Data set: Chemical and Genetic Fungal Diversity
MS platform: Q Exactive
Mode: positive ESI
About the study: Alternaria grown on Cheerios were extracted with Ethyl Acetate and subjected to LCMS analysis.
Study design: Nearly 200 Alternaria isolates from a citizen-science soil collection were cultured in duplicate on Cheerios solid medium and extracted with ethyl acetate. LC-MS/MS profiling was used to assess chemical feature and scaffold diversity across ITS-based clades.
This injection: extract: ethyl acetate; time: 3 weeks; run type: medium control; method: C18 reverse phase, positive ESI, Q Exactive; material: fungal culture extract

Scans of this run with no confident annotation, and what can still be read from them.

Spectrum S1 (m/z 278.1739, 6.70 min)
strong (>30%): 235.1688 [C15H23O2+] 236.1721 278.1746 [C16H24NO3+ precursor]
medium (5-30%): 57.0701 [C4H9+] 67.0542 [C5H7+] 71.0854 [C5H11+] 81.0698 [C6H9+] 93.0697 [C7H9+] 95.0853 [C7H11+] 107.0853 [C8H11+] 109.1010 [C8H13+] 121.1010 [C9H13+] 135.1166 [C10H15+] 140.0339 [C6H6NO3+] 154.0494 [C7H8NO3+] 179.1064 [C11H15O2+] 179.1425 [C12H19O+]
weak (<5%): 55.0545 [C4H7+] 69.0698 [C5H9+] 79.0541 [C6H7+] 83.0853 [C6H11+] 97.1010 [C7H13+] 99.0802 [C6H11O+] 105.0695 [C8H9+] 119.0852 [C9H11+] 123.1165 [C9H15+] 133.1009 [C10H13+] 147.1163 [C11H15+] 149.0231 [C8H5O3+] 149.1325 [C11H17+] 161.1322 [C12H17+] 180.1099 182.0809 [C9H12NO3+] 208.0964 [C11H14NO3+] 219.0557 237.1745
Interpretation: C16H24NO3+; most likely C16H23NO3 as [M+H]+. No structure assigned. Confidence 0.93.
Structure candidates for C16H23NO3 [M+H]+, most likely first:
- Cordypyridone B, C=CC1(C)CC(C)CC(C)C1c1c(O)ccn(O)c1=O (17%)
- CC1CC(C)C2c3c(ccn(O)c3=O)OC(C)C2(C)C1 (8%)
- Asperpyridone A, COn1ccc2c(c1=O)C1C(C)CC(C)CC1C(C)O2 (4%)
- Hypocrellutin A, CC1CC(C)C2c3c(ccn(O)c3=O)OC(C)(C1)C2C (4%)
- Methyl pyridoxatin, C=CC1CC(C)CC(C)C1c1c(O)ccn(OC)c1=O (3%)
- other (64%)

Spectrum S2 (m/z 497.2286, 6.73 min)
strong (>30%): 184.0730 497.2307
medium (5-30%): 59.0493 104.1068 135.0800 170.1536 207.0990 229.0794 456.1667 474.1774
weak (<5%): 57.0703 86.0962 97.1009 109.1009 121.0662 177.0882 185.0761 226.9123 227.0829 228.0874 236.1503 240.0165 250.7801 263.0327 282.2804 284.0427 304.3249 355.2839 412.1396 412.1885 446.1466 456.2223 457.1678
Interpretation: By mass alone: 170.1536 C10H20NO+, 135.0800 C9H11O+, 104.1068 C5H14NO+, 86.0962 C5H12N+, 59.0493 C3H7O+, 57.0703 C4H9+. No confident formula. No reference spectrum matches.

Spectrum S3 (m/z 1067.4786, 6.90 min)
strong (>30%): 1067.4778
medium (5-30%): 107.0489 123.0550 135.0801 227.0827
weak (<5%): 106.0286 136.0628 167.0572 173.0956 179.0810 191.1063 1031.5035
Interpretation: By mass alone: 135.0801 C9H11O+, 123.0550 C6H7N2O+, 107.0489 C7H7O+. No confident formula. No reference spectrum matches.

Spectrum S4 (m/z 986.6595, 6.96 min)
strong (>30%): 87.0439 [C4H7O2+] 89.0595 [C4H9O2+] 133.0857 [C6H13O3+]
medium (5-30%): 71.0854 [C5H11+] 85.1010 [C6H13+] 121.0645 [C8H9O+] 130.0861 131.0701 [C6H11O3+] 147.0801 [C10H11O+] 149.0956 [C10H13O+] 175.0961 [C8H15O4+] 177.1118 [C8H17O4+] 247.2051 [C17H27O+] 291.2311 [C19H31O2+] 335.2582 [C21H35O3+] 986.6647 [C49H96NO18+ precursor]
weak (<5%): 135.0802 [C9H11O+] 165.0910 [C10H13O2+]
Interpretation: Tentatively CCCCCCCCCc1ccc(OCCOCCOCCOCCOCCOCCOCCOCCOCCOCCOCCOCCOCCOCCOCCOCCOCCO)cc1 (C49H92O18, [M+NH4]+). Confidence 0.60.
Structure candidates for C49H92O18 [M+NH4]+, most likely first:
- CCCCCCCCCc1ccc(OCCOCCOCCOCCOCCOCCOCCOCCOCCOCCOCCOCCOCCOCCOCCOCCOCCO)cc1 (60%)
- other (40%)

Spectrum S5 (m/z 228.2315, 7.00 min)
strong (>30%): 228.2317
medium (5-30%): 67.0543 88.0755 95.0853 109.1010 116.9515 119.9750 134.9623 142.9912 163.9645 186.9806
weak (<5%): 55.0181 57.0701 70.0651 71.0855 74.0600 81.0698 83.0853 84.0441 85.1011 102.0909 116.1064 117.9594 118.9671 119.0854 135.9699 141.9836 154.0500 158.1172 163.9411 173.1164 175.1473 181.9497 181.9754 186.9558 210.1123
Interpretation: Tentative composition C14H30NO+.

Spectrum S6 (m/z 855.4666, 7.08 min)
strong (>30%): 855.4670 [C42H72NaO16+ precursor]
medium (5-30%): 71.0854 [C5H11+] 87.0439 [C4H7O2+] 89.0595 [C4H9O2+] 133.0857 [C6H13O3+] 405.1353 [C15H26NaO11+] 413.1774 [C18H30NaO9+] 521.3068 [C27H46NaO8+] 575.2292 [C24H40NaO14+] 683.3580 [C33H56NaO13+] 693.4153 [C36H62NaO11+]
weak (<5%): 61.0285 [C2H5O2+] 67.0542 [C5H7+] 73.0284 [C3H5O2+] 81.0697 [C6H9+] 85.0282 [C4H5O2+] 85.1010 [C6H13+] 91.0388 [C3H7O3+] 97.0282 [C5H5O2+] 109.1010 [C8H13+] 121.0645 [C8H9O+] 127.0385 [C6H7O3+] 131.0698 [C6H11O3+] 147.0801 [C10H11O+] 149.0955 [C10H13O+] 177.1119 [C8H17O4+] 243.0839 [C9H16NaO6+] 247.2051 [C17H27O+] 291.2310 [C19H31O2+] 337.2730 [C21H37O3+] 347.0934 [C12H20NaO10+] 365.1033 522.3115 576.2336 684.3630 694.4172
Interpretation: Tentative composition C42H72NaO16+. This scan alone may not settle the call. Confidence 0.75.

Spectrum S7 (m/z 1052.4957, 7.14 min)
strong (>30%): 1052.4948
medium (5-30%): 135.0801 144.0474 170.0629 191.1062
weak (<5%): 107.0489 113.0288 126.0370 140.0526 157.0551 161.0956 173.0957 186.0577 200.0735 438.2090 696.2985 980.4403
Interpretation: By mass alone: 135.0801 C9H11O+, 107.0489 C7H7O+. No confident formula. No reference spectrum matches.

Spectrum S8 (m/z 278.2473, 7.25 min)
strong (>30%): 67.0542 [C5H7+] 81.0697 [C6H9+] 95.0854 [C7H11+] 109.1010 [C8H13+] 140.0340 149.0230 154.0496 261.2208 [C18H29O+]
medium (5-30%): 55.0544 [C4H7+] 57.0701 [C4H9+] 69.0698 [C5H9+] 71.0855 [C5H11+] 83.0854 [C6H11+] 93.0697 [C7H9+] 97.1012 [C7H13+] 105.0696 [C8H9+] 107.0853 [C8H11+] 121.1010 [C9H13+] 123.1166 [C9H15+] 133.1006 [C10H13+] 135.1166 [C10H15+] 137.1321 [C10H17+] 145.1009 [C11H13+] 147.1168 [C11H15+] 149.1322 [C11H17+] 159.1166 161.1320 [C12H17+] 163.1474 [C12H19+] 168.0651 173.1321 177.1631 [C13H21+] 182.0809 187.1479 208.0964 219.0559 243.2100 [C18H27+]
Interpretation: Tentative composition C18H32NO+. Confidence 0.88.

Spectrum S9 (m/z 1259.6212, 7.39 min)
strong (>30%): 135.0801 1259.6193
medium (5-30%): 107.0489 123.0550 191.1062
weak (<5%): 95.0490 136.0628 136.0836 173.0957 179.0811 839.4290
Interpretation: By mass alone: 135.0801 C9H11O+, 123.0550 C6H7N2O+, 107.0489 C7H7O+. No confident formula. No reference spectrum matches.

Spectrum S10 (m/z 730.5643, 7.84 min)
strong (>30%): 59.0493 [C3H7O+]
medium (5-30%): 57.0700 [C4H9+] 115.1115 [C7H15O+] 117.0908 [C6H13O2+] 173.1533 [C10H21O2+]
Interpretation: C37H80NO12+; most likely C37H76O12 as [M+NH4]+. No structure assigned. Class: Organooxygen compounds. Confidence 0.88.
Structure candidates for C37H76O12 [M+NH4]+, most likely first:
- CCCCOCC(C)OCC(C)OCC(C)OCC(C)OCC(C)OCC(C)OCC(C)OCC(C)OCC(C)OCC(C)OCC(C)O (35%)
- CCCCOC(C)COC(C)COC(C)COC(C)COC(C)COC(C)COC(C)COC(C)COC(C)COC(C)COC(C)CO (20%)
- CCCCOCCCOCCCOCCCOCCCOCCCOCCCOCCCOCCCOCCCOCCCOCCCO (3%)
- other (42%)

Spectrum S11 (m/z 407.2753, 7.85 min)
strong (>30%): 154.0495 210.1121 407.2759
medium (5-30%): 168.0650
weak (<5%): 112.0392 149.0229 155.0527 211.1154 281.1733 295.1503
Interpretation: By mass alone: 168.0650 C8H10NO3+, 154.0495 C7H8NO3+. No confident formula. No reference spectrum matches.

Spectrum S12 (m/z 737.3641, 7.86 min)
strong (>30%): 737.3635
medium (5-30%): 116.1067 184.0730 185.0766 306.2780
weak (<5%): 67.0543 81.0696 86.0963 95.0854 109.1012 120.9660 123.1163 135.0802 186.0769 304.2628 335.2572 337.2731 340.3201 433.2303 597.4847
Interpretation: By mass alone: 135.0802 C9H11O+, 123.1163 C9H15+, 116.1067 C6H14NO+, 109.1012 C8H13+, 95.0854 C7H11+, 86.0963 C5H12N+, 81.0696 C6H9+, 67.0543 C5H7+. No confident formula. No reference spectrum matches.

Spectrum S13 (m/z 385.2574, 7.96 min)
strong (>30%): 109.0646 [C7H9O+] 181.0492 [C9H9O4+]
medium (5-30%): 81.0698 [C6H9+] 137.0595 [C8H9O2+] 153.0543 [C8H9O3+] 170.1173 171.0649 [C8H11O4+] 182.0525 196.1331 199.0598 [C9H11O5+] 214.1070 255.1223 [C13H19O5+] 368.2577
weak (<5%): 155.0700 [C8H11O3+] 173.1321 [C13H17+] 311.1848 [C17H27O5+]
Interpretation: Tentative composition C21H37O6+. Confidence 0.63.

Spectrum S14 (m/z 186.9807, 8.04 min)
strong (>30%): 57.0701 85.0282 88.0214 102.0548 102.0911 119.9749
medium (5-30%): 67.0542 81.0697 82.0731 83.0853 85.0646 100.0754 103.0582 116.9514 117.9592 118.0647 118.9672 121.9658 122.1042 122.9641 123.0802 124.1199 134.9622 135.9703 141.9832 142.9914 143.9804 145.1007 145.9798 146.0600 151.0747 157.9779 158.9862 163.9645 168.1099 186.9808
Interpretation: Precursor loses CO2 to 142.9914. No confident formula. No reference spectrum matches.

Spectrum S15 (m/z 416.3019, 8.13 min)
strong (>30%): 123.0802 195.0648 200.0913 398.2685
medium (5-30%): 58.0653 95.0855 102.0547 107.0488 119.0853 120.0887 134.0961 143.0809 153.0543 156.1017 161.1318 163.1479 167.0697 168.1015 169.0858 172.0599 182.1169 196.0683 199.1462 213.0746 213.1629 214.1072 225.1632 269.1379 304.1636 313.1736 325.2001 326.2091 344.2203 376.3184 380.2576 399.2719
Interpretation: By mass alone: 169.0858 C9H13O3+, 163.1479 C12H19+, 161.1318 C12H17+, 156.1017 C8H14NO2+, 153.0543 C8H9O3+, 143.0809 C6H11N2O2+, 134.0961 C9H12N+, 123.0802 C8H11O+, 119.0853 C9H11+, 107.0488 C7H7O+, 102.0547 C4H8NO2+, 95.0855 C7H11+, 58.0653 C3H8N+. No confident formula. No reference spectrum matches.

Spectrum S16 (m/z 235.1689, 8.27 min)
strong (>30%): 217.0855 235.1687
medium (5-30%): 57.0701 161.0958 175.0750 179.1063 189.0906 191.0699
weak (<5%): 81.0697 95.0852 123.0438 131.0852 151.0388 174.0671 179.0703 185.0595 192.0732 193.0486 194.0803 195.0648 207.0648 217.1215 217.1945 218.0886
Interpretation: Composition C15H23O2+; not identified further. This scan alone may not settle the call.
